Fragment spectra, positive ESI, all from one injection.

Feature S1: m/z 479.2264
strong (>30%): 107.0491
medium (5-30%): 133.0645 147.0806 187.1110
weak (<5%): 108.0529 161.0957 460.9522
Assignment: Tentatively OCC1OC(OC(CCc2ccc(O)cc2)CC(O)CCc2ccc(O)cc2)C(O)C(O)C1O or a related isomer (C25H34O9, [M+H]+). Retention time: 466 s.
Structure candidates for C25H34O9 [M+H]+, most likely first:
- 0.61 OCC1OC(OC(CCc2ccc(O)cc2)CC(O)CCc2ccc(O)cc2)C(O)C(O)C1O
- 0.05 OCC1OC(OC(CCCCc2ccc(O)c(O)c2)CCc2ccc(O)cc2)C(O)C(O)C1O
- 0.34 something else

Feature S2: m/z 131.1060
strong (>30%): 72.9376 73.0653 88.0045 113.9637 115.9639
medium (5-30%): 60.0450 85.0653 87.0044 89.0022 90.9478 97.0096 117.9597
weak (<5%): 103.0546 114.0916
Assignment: Precursor loses C2H6O to 85.0653. C7H15O2+; most likely C7H14O2 as [M+H]+. No structure assigned. Much of the strong signal is not assigned to this ion. Retention time: 471 s.

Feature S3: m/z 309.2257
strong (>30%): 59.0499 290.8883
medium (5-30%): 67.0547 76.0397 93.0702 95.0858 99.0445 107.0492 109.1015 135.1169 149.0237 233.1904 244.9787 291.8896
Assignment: C15H33O6+; most likely C15H32O6 as [M+H]+. No structure assigned. A better scan would help confirm this. Retention time: 466 s.
Structure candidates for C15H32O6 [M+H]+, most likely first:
- 0.29 PPG (5), CC(O)COC(C)COC(C)COC(C)COC(C)CO
- 0.05 1,2,3-Tris((1-ethoxy)ethoxy)propane, CCOC(C)OCC(COC(C)OCC)OC(C)OCC
- 0.66 something else

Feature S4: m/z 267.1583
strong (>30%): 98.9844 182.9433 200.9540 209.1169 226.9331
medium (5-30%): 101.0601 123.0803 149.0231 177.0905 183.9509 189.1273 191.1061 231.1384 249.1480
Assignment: Precursor loses H2O to 249.1480, 2 H2O to 231.1384. C15H23O4+; most likely C15H22O4 as [M+H]+. No structure assigned. Much of the strong signal is not assigned to this ion. Retention time: 472 s.

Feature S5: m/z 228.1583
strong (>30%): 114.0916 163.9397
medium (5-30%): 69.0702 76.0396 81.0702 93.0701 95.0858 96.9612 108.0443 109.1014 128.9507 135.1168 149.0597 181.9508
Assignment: C12H22NO3+; most likely C12H21NO3 as [M+H]+. No structure assigned. Retention time: 467 s.

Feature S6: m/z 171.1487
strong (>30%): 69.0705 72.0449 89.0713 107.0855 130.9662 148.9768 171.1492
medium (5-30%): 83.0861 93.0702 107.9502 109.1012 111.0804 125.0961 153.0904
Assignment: Composition C9H19N2O+; not identified further. Retention time: 473 s.

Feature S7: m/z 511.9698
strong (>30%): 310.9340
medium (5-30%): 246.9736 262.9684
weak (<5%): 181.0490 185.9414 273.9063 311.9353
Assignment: Likely inorganic or metal-containing ion. Retention time: 467 s.

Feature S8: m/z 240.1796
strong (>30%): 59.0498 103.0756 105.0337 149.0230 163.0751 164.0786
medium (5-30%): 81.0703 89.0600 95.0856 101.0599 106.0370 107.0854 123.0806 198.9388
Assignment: [M+NH4]+ of C10H22O5, probably Tetraglyme, COCCOCCOCCOCCOC. Retention time: 468 s.

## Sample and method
The study covers: Bacteria, Fungi
MS platform: Q Exactive Plus
This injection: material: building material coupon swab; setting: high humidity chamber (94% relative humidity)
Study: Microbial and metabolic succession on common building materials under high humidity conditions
Tags: metabolomics, built environment
